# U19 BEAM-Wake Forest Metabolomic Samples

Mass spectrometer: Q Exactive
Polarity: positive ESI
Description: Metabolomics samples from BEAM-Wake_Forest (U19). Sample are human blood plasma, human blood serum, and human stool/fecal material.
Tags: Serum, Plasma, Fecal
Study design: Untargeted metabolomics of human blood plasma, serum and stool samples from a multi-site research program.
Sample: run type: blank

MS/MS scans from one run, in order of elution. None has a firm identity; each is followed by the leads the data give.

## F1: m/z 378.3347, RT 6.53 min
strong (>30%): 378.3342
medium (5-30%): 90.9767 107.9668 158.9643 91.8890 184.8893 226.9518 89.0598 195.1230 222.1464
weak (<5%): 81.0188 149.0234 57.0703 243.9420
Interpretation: Ion formula C22H45NNaO2+; adduct and structure open. This ion alone may not settle the call.

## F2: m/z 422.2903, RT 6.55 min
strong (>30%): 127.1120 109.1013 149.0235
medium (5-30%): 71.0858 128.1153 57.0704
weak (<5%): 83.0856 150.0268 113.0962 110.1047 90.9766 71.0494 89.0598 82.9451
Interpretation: Peaks explained: 149.0235 C8H5O3+, 127.1120 C8H15O+, 109.1013 C8H13+, 71.0858 C5H11+. Ion C24H40NO5+, likely [M+NH4]+ of C24H36O5; structure open. Estimated probability 0.71.
Possible structures for C24H36O5 [M+NH4]+ (probability): CCCCC(CC)COC(=O)c1ccccc1C(=O)OCC(CC)CCC(C)=O (in silico), p=11%; other, p=89%

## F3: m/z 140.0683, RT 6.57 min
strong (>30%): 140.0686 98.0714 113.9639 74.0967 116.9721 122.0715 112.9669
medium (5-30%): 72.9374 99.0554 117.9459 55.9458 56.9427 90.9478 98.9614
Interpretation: Small ions: 99.0554 C4H7N2O+, 98.0714 C4H8N3+.

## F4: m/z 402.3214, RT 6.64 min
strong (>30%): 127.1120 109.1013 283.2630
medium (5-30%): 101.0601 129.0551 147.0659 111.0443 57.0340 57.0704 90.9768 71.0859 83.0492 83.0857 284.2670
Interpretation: Assigned ions: 283.2630 C18H35O2+, 127.1120 C8H15O+, 109.1013 C8H13+. Ion C22H44NO5+, likely [M+NH4]+ of C22H40O5; structure open. Estimated probability 0.79.

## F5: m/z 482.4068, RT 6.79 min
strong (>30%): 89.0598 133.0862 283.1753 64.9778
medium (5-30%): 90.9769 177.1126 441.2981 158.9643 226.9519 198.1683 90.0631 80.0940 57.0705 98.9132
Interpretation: Ion C25H56NO7+, likely [M+NH4]+ of C25H52O7; structure open. Class: Organooxygen compounds. Estimated probability 0.88.
Possible structures for C25H52O7 [M+NH4]+ (probability): CCCCCCCCCCCCCOCCOCCOCCOCCOCCOCCO, p=18%; CCCCCCCCCCCC(C)OCCOCCOCCOCCOCCOCCO (in silico), p=9%; other, p=73%

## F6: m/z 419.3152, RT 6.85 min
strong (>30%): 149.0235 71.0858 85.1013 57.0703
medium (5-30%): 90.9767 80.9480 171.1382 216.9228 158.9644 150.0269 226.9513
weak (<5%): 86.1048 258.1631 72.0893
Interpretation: Best ion formula, uncertain: C24H44NaO4+. This ion alone may not settle the call.

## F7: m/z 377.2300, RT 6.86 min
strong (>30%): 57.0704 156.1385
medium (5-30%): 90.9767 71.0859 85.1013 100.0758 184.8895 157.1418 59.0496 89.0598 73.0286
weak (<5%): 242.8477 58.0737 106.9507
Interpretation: Small ions: 156.1385 C9H18NO+, 71.0859 C5H11+, 57.0704 C4H9+.

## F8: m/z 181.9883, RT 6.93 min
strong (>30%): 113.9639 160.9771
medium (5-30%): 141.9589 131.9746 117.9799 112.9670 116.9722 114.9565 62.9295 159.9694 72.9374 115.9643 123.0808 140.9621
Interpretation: Reads as inorganic or metal-containing ion. Estimated probability 0.80.

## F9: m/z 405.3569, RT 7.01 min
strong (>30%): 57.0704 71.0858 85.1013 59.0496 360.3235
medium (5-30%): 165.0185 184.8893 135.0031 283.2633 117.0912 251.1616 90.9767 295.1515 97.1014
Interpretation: Peaks explained: 85.1013 C6H13+, 71.0858 C5H11+, 57.0704 C4H9+. Best ion formula, uncertain: C23H49O5+. Estimated probability 0.81.

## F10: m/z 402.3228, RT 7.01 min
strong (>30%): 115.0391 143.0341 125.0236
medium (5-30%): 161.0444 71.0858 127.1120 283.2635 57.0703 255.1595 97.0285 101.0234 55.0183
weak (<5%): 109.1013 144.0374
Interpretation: Small ions: 143.0341 C6H7O4+, 125.0236 C6H5O3+, 115.0391 C5H7O3+.

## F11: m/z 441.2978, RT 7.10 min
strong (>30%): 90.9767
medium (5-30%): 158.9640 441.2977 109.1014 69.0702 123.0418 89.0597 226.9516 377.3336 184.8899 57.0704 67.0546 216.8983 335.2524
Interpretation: Best ion formula, uncertain: C26H42NaO4+. This ion alone may not settle the call. Much of the strong signal is not assigned to this ion.

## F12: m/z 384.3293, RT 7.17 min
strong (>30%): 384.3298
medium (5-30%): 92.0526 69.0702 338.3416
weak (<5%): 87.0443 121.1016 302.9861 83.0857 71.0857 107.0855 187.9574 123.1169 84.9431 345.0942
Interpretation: Small ions: 121.1016 C9H13+, 87.0443 C4H7O2+, 69.0702 C5H9+. Candidate ion formulas, none certain: C23H46NOS+ (score 0.44, explains 62%).

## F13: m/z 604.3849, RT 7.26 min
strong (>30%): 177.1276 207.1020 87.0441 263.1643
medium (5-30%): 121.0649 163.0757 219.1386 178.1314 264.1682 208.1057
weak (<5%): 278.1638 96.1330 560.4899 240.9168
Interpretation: Main product ions: 207.1020 C12H15O3+, 177.1276 C12H17O+. Tentatively Cc1cc(CCC(=O)OCCOCCOCCOC(=O)CCc2cc(C)c(O)c(C(C)(C)C)c2)cc(C(C)(C)C)c1O (C34H50O8, [M+NH4]+). Class: Benzene and substituted derivatives. Estimated probability 0.56.
Possible structures for C34H50O8 [M+NH4]+ (probability): Cc1cc(CCC(=O)OCCOCCOCCOC(=O)CCc2cc(C)c(O)c(C(C)(C)C)c2)cc(C(C)(C)C)c1O, p=56%; other, p=44%

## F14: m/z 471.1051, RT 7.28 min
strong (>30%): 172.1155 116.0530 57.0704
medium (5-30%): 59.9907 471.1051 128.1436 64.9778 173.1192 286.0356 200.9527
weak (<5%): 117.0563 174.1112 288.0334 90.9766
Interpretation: Likely aluminium adduct ion: AlC17H25O12Na+. Estimated probability 0.61.

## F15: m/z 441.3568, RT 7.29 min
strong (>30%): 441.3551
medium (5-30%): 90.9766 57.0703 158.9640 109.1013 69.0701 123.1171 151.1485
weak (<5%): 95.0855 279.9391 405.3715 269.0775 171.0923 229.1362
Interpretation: Small ions: 109.1013 C8H13+, 69.0701 C5H9+, 57.0703 C4H9+.

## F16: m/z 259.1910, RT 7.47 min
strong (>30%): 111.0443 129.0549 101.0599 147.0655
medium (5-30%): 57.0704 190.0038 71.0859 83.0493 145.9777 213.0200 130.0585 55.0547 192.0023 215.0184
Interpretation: Assigned ions: 129.0549 C6H9O3+, 111.0443 C6H7O2+. [M+H]+ of C14H26O4; probably Mono(2-ethylhexyl) adipate, CCCCC(CC)COC(=O)CCCCC(=O)O or a near isomer. Class: Fatty Acyls. Estimated probability 0.80.
Possible structures for C14H26O4 [M+H]+ (probability): Mono(2-ethylhexyl) adipate, CCCCC(CC)COC(=O)CCCCC(=O)O, p=39%; Diisobutyl adipate, CC(C)COC(=O)CCCCC(=O)OCC(C)C, p=4%; other, p=57%

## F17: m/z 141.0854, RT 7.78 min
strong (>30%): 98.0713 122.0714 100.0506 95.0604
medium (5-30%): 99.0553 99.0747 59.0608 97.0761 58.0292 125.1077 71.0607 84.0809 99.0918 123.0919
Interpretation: Ion C6H10N3O+, likely [M+H]+ of C6H9N3O; structure open. What was isolated is the M+1 isotope of that ion. Estimated probability 0.88.

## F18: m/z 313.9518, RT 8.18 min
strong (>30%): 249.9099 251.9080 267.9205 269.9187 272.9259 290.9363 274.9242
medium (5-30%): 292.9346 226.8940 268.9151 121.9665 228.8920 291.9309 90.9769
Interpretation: Reads as inorganic or metal-containing ion. Estimated probability 0.80.

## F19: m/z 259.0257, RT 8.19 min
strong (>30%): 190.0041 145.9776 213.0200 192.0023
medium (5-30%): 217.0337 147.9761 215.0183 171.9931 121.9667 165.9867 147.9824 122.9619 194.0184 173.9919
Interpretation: Likely iron adduct ion: FeC7H13N3O4+. Estimated probability 0.78.

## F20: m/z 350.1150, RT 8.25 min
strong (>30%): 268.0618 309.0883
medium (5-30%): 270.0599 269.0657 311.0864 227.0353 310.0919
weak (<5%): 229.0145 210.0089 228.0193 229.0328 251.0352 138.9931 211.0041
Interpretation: Candidate ion formulas, none certain: C17H21NO5P+ (score 0.68, explains 51%). Top candidate: [M+H]+ of C17H20NO5P.

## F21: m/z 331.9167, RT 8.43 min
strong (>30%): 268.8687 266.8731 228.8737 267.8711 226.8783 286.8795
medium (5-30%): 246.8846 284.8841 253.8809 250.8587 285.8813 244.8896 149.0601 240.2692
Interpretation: Reads as inorganic or metal-containing ion. Estimated probability 0.80.
